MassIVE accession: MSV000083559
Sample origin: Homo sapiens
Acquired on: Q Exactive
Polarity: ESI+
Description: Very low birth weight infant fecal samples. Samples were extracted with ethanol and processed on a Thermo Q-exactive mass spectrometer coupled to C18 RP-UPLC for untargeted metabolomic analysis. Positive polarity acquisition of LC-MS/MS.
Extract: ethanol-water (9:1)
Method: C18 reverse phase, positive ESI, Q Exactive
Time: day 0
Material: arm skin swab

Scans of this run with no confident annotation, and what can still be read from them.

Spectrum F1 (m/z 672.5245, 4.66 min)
447.348 5
221.139 3
177.112 17 C8H17O4+
134.089 3
133.086 61 C6H13O3+
131.071 5 C6H11O3+
117.091 7 C6H13O2+
103.039 18 C4H7O3+
99.117 4
90.063 3
89.060 100 C4H9O2+
87.044 13 C4H7O2+
85.101 33 C6H13+
83.086 4 C6H11+
73.065 8 C4H9O+
71.086 48 C5H11+
69.070 5 C5H9+
57.070 40 C4H9+
Interpretation: Tentatively CCCCCCCCCCCCCCOCCOCCOCCOCCOCCOCCOCCOCCOCCOCCO or a related isomer (C34H70O11, [M+NH4]+). Class: Organooxygen compounds.
Chance of each structure for C34H70O11 [M+NH4]+: CCCCCCCCCCCCCCOCCOCCOCCOCCOCCOCCOCCOCCOCCOCCO 0.59; not listed 0.41

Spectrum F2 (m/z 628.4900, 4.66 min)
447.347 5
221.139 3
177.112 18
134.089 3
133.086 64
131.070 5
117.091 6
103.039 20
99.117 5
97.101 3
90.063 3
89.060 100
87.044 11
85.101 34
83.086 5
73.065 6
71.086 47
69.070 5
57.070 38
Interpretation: Low-mass fragments fit 103.039 C4H7O3+, 89.060 C4H9O2+, 87.044 C4H7O2+, 85.101 C6H13+, 71.086 C5H11+, 57.070 C4H9+. Possible markers: 89.060 (polyethylene glycol unit).

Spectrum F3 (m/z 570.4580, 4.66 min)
553.432 3
371.228 5 C16H35O9+
183.211 3
177.112 18 C8H17O4+
133.086 59 C6H13O3+
117.091 6 C6H13O2+
113.133 4
99.117 4 C7H15+
90.063 4
89.060 100 C4H9O2+
87.044 5 C4H7O2+
85.101 24 C6H13+
73.065 6 C4H9O+
71.086 36 C5H11+
69.070 3
57.070 34 C4H9+
Interpretation: Tentatively CCCCCCCCCCCCCOCCOCCOCCOCCOCCOCCOCCOCCO or a related isomer (C29H60O9, [M+NH4]+). Class: Organooxygen compounds.
Chance of each structure for C29H60O9 [M+NH4]+: CCCCCCCCCCCCCOCCOCCOCCOCCOCCOCCOCCOCCO 0.41; CC(C)CCCCCCCCCCOCCOCCOCCOCCOCCOCCOCCOCCO 0.10; not listed 0.49

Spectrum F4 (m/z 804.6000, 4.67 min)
447.348 5
221.139 3
177.112 17 C8H17O4+
134.089 3
133.086 58 C6H13O3+
131.070 5 C6H11O3+
117.091 9 C6H13O2+
103.039 8 C4H7O3+
99.117 4
90.063 4
89.060 100 C4H9O2+
87.044 17 C4H7O2+
85.101 29 C6H13+
83.086 4 C6H11+
73.065 8 C4H9O+
71.086 43 C5H11+
69.070 5 C5H9+
57.070 35 C4H9+
Interpretation: Tentatively CCCCCCCCCCCCCCOCCOCCOCCOCCOCCOCCOCCOCCOCCOCCOCCOCCOCCO or a related isomer (C40H82O14, [M+NH4]+). Class: Organooxygen compounds.
Chance of each structure for C40H82O14 [M+NH4]+: CCCCCCCCCCCCCCOCCOCCOCCOCCOCCOCCOCCOCCOCCOCCOCCOCCOCCO 0.52; not listed 0.48

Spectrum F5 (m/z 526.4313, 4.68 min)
509.405 5 C27H57O8+ (NH3 lost)
327.201 10 C14H31O8+
271.263 3
183.211 4
177.112 16
134.089 3
133.086 62
117.091 5 C6H13O2+
113.132 3
99.117 4 C7H15+
97.101 3
90.063 4
89.060 100
87.044 4
85.101 26 C6H13+
73.065 4 C4H9O+
71.086 37 C5H11+
69.070 3
57.070 35 C4H9+
Interpretation: Tentatively CCCCCCCCCCCCCOCCOCCOCCOCCOCCOCCOCCO or a related isomer (C27H56O8, [M+NH4]+). Class: Organooxygen compounds.
Chance of each structure for C27H56O8 [M+NH4]+: CCCCCCCCCCCCCOCCOCCOCCOCCOCCOCCOCCO 0.69; CC(C)CCCCCCCCCCOCCOCCOCCOCCOCCOCCOCCO 0.04; not listed 0.27

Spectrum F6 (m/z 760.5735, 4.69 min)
447.348 5
177.112 17 C8H17O4+
133.086 57 C6H13O3+
131.070 4 C6H11O3+
117.091 9 C6H13O2+
103.039 7 C4H7O3+
99.117 4 C7H15+
90.063 4
89.060 100 C4H9O2+
87.044 16 C4H7O2+
85.101 28 C6H13+
83.086 4 C6H11+
73.065 7 C4H9O+
71.086 40 C5H11+
69.070 4 C5H9+
57.070 40 C4H9+
Interpretation: C38H82NO13+; most likely C38H78O13 as [M+NH4]+. No structure assigned.
Chance of each structure for C38H78O13 [M+NH4]+: CCCCCCCCCCCCCCOCCOCCOCCOCCOCCOCCOCCOCCOCCOCCOCCOCCO 0.30; not listed 0.70

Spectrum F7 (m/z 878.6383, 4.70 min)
447.347 5 C28H47O4+
177.112 13 C8H17O4+
133.086 49 C6H13O3+
131.071 4
117.091 10 C6H13O2+
97.101 4
90.063 3
89.060 100 C4H9O2+
87.044 18 C4H7O2+
85.101 16 C6H13+
73.065 9 C4H9O+
71.086 25 C5H11+
57.070 23 C4H9+
Interpretation: Tentatively CCCCCCCCCCCCCOCCOCCOCCOCCOCCOCCOCCOCCOCCOCCOCCOCCOCCOCCOCCO or a related isomer (C43H88O16, [M+NH4]+). Class: Organooxygen compounds.
Chance of each structure for C43H88O16 [M+NH4]+: CCCCCCCCCCCCCOCCOCCOCCOCCOCCOCCOCCOCCOCCOCCOCCOCCOCCOCCOCCO 0.28; CC(C)CCCCCCCCCCOCCOCCOCCOCCOCCOCCOCCOCCOCCOCCOCCOCCOCCOCCOCCO 0.07; not listed 0.65

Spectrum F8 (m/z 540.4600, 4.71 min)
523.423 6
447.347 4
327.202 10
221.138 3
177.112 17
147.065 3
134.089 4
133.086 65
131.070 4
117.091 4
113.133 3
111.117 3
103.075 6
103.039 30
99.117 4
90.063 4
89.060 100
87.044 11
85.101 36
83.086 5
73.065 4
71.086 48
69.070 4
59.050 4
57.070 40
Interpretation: Low-mass fragments fit 103.039 C4H7O3+, 89.060 C4H9O2+, 87.044 C4H7O2+, 85.101 C6H13+, 71.086 C5H11+, 57.070 C4H9+. Possible markers: 89.060 (polyethylene glycol unit).

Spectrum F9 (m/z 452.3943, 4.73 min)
447.347 6
436.373 6
435.370 20 C24H51O6+ (NH3 lost)
253.128 7
240.153 3
239.149 34 C10H23O6+
235.118 5
207.123 8 C9H19O5+
195.123 4 C8H19O5+
177.112 11
151.097 5 C6H15O4+
147.065 4 C6H11O4+
134.089 4
133.086 68
131.070 7 C6H11O3+
131.034 4 C5H7O4+
121.086 7 C5H13O3+
107.070 4 C4H11O3+
103.075 19 C5H11O2+
103.039 35 C4H7O3+
99.117 5 C7H15+
90.063 4
89.060 100
87.044 9 C4H7O2+
85.101 46 C6H13+
83.086 4 C6H11+
72.089 3
71.086 60 C5H11+
69.070 4 C5H9+
59.050 7 C3H7O+
57.070 51 C4H9+
Interpretation: C24H54NO6+; most likely C24H50O6 as [M+NH4]+. No structure assigned. This scan alone may not settle the call.
Chance of each structure for C24H50O6 [M+NH4]+: CCCCCCCCCCCCCCOCCOCCOCCOCCOCCO 0.45; not listed 0.55

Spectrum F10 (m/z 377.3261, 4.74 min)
196.126 3
195.123 37 C8H19O5+
177.112 6
151.097 7 C6H15O4+
133.086 43
107.070 7 C4H11O3+
90.063 4
89.060 100
85.101 22 C6H13+
71.086 35 C5H11+
57.070 36 C4H9+
Interpretation: Tentatively 2-[2-[2-(2-tridecoxyethoxy)ethoxy]ethoxy]ethanol, CCCCCCCCCCCCCOCCOCCOCCOCCO or a related isomer (C21H44O5, [M+H]+). Class: Organooxygen compounds.
Chance of each structure for C21H44O5 [M+H]+: 2-[2-[2-(2-tridecoxyethoxy)ethoxy]ethoxy]ethanol, CCCCCCCCCCCCCOCCOCCOCCOCCO 0.58; not listed 0.42

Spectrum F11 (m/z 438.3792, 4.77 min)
422.356 4
421.353 13 C23H49O6+ (NH3 lost)
240.152 3
239.149 29 C10H23O6+
195.123 3
177.112 10
151.097 4 C6H15O4+
134.089 4
133.086 57
90.063 4
89.060 100
85.101 19 C6H13+
71.086 26 C5H11+
57.070 26 C4H9+
Interpretation: C23H52NO6+; most likely C23H48O6 as [M+NH4]+. No structure assigned. Class: Organooxygen compounds.
Chance of each structure for C23H48O6 [M+NH4]+: 2-[2-[2-[2-(2-tridecoxyethoxy)ethoxy]ethoxy]ethoxy]ethanol, CCCCCCCCCCCCCOCCOCCOCCOCCOCCO 0.30; CCCCCCCCCCCC(C)OCCOCCOCCOCCOCCO (in silico) 0.07; not listed 0.63

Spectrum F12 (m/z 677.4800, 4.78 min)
677.482 100 C34H70NaO11+ (precursor)
541.296 2
447.349 2
355.773 1
287.164 2
269.155 3 C18H21O2+
241.158 2
221.138 2 C10H21O5+
177.113 6 C8H17O4+
168.101 4
167.106 2 C10H15O2+
165.091 1
159.117 2 C12H15+
147.118 1
133.101 2 C10H13+
133.086 15 C6H13O3+
121.101 2 C9H13+
121.065 3 C8H9O+
108.888 1
107.086 5 C8H11+
97.102 2 C7H13+
95.085 2 C7H11+
93.070 2
89.060 41 C4H9O2+
87.044 9 C4H7O2+
85.101 6 C6H13+
83.086 2 C6H11+
83.050 1
81.070 3 C6H9+
79.055 2 C6H7+
73.065 3 C4H9O+
73.029 5 C3H5O2+
71.086 11 C5H11+
69.070 3 C5H9+
59.050 2 C3H7O+
57.070 10 C4H9+
Interpretation: C34H70NaO11+; most likely C34H70O11 as [M+Na]+. No structure assigned. Class: Organooxygen compounds. This ion alone may not settle the call.

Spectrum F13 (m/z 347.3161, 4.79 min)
152.100 4
151.097 47 C6H15O4+
149.081 3
133.086 16
131.070 29 C6H11O3+
113.132 4
107.070 7 C4H11O3+
103.039 4
99.117 6 C7H15+
97.101 3
90.063 3
89.060 90
87.044 39 C4H7O2+
86.105 4
85.101 70 C6H13+
83.086 3
72.089 3
71.086 100 C5H11+
69.070 4 C5H9+
59.050 3
57.070 97 C4H9+
Interpretation: Tentatively 2-[2-(2-tetradecoxyethoxy)ethoxy]ethanol, CCCCCCCCCCCCCCOCCOCCOCCO or a related isomer (C20H42O4, [M+H]+). Class: Organooxygen compounds.
Chance of each structure for C20H42O4 [M+H]+: 2-[2-(2-tetradecoxyethoxy)ethoxy]ethanol, CCCCCCCCCCCCCCOCCOCCOCCO 0.69; not listed 0.31

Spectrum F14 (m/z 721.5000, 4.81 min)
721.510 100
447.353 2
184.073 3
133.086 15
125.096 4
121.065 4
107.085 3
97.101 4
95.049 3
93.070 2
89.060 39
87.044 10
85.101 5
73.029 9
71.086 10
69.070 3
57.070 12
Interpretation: Low-mass fragments fit 121.065 C8H9O+, 107.085 C8H11+, 97.101 C7H13+, 93.070 C7H9+, 89.060 C4H9O2+, 87.044 C4H7O2+, 85.101 C6H13+, 73.029 C3H5O2+, 71.086 C5H11+, 69.070 C5H9+, 57.070 C4H9+. Possible markers: 89.060 (polyethylene glycol unit). Ranked ion formulas (unconfirmed): C38H74O10P+ 0.37; C40H69N2O9+ 0.25.

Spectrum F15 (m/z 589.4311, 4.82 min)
589.430 100 C30H62NaO9+ (precursor)
447.347 3 C28H47O4+
177.112 5 C8H17O4+
133.086 16 C6H13O3+
131.071 2 C6H11O3+
117.091 1
97.101 3 C7H13+
95.085 1 C7H11+
89.060 30 C4H9O2+
87.044 6 C4H7O2+
85.101 4 C6H13+
83.086 2 C6H11+
81.070 1 C6H9+
73.065 3 C4H9O+
73.029 3 C3H5O2+
71.086 8 C5H11+
69.070 1
59.050 1
57.070 8 C4H9+
Interpretation: Tentative composition C30H62NaO9+. This ion alone may not settle the call.
